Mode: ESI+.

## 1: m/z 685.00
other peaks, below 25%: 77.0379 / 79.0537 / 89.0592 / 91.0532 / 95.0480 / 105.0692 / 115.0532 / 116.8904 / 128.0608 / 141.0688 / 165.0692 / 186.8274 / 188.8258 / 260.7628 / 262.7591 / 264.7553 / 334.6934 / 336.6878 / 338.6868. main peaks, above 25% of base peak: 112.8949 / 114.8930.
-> Likely inorganic or metal-containing ion. Confidence 0.80. Retention time: 5.5 min.

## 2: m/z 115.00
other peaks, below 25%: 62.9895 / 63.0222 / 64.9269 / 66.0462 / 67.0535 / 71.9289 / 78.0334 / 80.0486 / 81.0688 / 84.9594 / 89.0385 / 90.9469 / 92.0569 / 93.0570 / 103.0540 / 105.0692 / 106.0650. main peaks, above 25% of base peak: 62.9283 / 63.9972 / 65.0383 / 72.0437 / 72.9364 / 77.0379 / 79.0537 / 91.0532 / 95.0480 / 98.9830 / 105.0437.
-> No annotation. Retention time: 5.6 min.

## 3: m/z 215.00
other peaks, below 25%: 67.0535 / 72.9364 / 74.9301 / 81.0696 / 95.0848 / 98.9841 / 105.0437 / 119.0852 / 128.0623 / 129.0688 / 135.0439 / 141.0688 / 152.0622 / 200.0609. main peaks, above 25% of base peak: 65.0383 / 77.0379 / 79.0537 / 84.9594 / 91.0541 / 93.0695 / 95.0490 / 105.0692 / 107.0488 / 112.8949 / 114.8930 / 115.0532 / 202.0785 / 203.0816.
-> Small ions: 107.0488 C7H7O+, 95.0490 C6H7O+, 91.0541 C7H7+, 65.0383 C5H5+. Retention time: 5.6 min.

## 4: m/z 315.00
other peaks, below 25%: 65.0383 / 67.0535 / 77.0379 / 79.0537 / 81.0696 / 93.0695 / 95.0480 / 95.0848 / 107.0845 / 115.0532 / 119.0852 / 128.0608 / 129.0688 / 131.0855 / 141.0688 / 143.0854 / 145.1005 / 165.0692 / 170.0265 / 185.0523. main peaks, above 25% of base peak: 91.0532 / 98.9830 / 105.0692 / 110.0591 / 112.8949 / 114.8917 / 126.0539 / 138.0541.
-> Likely inorganic or metal-containing ion. A better scan would help confirm this. Confidence 0.78. Retention time: 5.6 min.

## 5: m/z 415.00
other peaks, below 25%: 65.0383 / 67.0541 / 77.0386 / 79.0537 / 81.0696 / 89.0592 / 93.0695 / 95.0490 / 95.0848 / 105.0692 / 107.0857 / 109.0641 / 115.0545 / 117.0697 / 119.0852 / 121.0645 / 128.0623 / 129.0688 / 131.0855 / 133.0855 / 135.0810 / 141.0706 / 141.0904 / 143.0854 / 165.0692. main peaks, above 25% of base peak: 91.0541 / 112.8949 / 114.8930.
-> Small ions: 131.0855 C10H11+, 119.0852 C9H11+, 115.0545 C9H7+, 95.0490 C6H7O+, 93.0695 C7H9+, 91.0541 C7H7+, 81.0696 C6H9+, 67.0541 C5H7+. Retention time: 5.6 min.

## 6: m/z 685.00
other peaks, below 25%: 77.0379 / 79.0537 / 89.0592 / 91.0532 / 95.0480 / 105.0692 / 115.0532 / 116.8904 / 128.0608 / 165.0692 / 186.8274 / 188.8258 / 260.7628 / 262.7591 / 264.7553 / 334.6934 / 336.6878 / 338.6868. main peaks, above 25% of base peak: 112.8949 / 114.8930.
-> Likely inorganic or metal-containing ion. Confidence 0.80. Retention time: 5.6 min.

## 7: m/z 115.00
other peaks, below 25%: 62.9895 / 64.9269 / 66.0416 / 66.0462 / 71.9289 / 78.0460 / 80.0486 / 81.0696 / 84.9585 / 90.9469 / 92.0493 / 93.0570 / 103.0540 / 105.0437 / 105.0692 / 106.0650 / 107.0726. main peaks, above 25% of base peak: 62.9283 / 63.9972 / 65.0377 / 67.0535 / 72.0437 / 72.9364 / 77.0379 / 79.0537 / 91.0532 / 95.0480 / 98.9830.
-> Unassigned. Retention time: 5.6 min.

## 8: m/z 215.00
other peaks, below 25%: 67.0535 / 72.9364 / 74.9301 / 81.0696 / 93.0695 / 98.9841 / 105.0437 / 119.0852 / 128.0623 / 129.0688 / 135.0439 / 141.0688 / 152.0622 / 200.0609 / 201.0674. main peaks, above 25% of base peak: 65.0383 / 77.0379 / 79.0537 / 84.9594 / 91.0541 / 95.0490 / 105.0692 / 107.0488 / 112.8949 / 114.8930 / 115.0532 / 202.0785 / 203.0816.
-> Small ions: 107.0488 C7H7O+, 95.0490 C6H7O+, 91.0541 C7H7+, 65.0383 C5H5+. Retention time: 5.6 min.

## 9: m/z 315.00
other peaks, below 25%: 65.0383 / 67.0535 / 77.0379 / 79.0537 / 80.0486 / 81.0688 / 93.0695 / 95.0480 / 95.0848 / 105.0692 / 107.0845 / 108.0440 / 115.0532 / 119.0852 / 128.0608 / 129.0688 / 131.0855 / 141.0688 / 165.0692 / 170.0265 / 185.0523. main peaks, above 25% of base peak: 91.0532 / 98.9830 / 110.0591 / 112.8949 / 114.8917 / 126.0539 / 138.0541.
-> Likely inorganic or metal-containing ion. A better scan would help confirm this. Confidence 0.78. Retention time: 5.6 min.

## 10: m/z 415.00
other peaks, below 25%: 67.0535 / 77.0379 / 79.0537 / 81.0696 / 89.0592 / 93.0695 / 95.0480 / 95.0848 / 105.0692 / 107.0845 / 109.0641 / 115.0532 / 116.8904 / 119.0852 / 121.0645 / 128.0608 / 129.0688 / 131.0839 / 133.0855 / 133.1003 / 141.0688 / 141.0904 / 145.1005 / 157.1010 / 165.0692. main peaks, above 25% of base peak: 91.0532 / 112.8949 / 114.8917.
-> Small ions: 157.1010 C12H13+, 121.0645 C8H9O+, 119.0852 C9H11+, 93.0695 C7H9+, 81.0696 C6H9+. Retention time: 5.6 min.

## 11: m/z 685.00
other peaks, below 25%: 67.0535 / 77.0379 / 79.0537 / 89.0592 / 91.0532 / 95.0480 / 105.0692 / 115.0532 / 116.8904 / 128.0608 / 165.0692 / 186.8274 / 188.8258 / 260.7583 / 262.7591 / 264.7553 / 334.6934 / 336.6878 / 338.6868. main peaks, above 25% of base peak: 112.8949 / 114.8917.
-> Likely inorganic or metal-containing ion. Confidence 0.80. Retention time: 5.6 min.

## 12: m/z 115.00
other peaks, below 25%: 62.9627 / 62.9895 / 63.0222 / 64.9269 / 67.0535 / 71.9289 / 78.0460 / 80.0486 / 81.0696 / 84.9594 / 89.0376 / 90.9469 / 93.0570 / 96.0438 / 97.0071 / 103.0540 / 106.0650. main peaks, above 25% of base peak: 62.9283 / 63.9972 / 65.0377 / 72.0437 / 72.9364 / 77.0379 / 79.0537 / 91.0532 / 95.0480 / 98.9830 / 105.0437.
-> Unknown. Retention time: 5.6 min.

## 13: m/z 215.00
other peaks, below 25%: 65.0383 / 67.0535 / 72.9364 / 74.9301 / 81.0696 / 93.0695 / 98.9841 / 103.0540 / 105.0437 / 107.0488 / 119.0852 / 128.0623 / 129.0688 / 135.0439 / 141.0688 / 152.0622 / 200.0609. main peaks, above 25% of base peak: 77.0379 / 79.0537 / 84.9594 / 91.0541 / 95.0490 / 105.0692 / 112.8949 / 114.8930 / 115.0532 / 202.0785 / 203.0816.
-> Small ions: 107.0488 C7H7O+, 95.0490 C6H7O+, 91.0541 C7H7+, 65.0383 C5H5+. Retention time: 5.6 min.

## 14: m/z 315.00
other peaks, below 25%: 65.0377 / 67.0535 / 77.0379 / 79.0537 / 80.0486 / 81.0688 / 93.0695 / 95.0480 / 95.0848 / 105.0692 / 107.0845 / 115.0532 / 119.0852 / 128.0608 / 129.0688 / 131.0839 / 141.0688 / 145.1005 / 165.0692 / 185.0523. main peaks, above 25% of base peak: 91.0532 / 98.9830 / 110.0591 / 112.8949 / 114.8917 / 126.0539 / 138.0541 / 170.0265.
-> Likely inorganic or metal-containing ion. A better scan would help confirm this. Confidence 0.78. Retention time: 5.6 min.

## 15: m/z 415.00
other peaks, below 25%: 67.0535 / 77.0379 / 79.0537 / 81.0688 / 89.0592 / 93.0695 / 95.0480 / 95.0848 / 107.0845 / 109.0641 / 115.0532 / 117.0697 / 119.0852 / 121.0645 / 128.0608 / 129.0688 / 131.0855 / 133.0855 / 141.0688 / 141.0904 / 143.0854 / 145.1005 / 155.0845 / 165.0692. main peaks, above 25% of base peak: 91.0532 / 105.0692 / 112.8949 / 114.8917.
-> Small ions: 143.0854 C11H11+, 131.0855 C10H11+, 121.0645 C8H9O+, 119.0852 C9H11+, 117.0697 C9H9+, 93.0695 C7H9+. Retention time: 5.6 min.

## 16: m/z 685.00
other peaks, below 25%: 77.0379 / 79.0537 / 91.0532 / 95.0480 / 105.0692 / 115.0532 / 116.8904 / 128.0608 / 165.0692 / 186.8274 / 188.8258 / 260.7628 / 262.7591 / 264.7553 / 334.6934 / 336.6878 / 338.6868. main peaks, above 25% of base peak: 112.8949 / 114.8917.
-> Likely inorganic or metal-containing ion. Confidence 0.80. Retention time: 5.6 min.

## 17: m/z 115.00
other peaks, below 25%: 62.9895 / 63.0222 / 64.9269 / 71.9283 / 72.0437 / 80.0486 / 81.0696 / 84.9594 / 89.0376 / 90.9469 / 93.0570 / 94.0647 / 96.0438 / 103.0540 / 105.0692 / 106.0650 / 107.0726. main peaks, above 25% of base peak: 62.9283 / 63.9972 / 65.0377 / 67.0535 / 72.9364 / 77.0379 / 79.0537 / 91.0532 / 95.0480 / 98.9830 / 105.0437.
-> Not annotated. Retention time: 5.6 min.

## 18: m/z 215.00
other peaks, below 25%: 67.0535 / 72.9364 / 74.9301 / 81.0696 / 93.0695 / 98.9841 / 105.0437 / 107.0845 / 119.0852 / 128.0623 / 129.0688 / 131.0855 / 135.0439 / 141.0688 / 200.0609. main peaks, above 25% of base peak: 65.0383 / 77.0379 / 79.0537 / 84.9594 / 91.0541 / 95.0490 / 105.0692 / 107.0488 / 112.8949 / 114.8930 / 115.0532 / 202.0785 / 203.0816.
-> Small ions: 107.0488 C7H7O+, 95.0490 C6H7O+, 91.0541 C7H7+, 65.0383 C5H5+. Retention time: 5.6 min.

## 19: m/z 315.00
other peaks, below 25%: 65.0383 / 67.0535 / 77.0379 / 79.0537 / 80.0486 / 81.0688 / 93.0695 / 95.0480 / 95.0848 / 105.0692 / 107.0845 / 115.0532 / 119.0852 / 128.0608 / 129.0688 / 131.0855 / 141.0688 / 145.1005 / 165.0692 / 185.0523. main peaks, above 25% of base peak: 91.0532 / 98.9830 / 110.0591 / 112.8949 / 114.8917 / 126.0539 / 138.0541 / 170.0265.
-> Likely inorganic or metal-containing ion. A better scan would help confirm this. Confidence 0.78. Retention time: 5.6 min.

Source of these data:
Organism listed for the study: Water
Material: river water passive sampler extract
Method: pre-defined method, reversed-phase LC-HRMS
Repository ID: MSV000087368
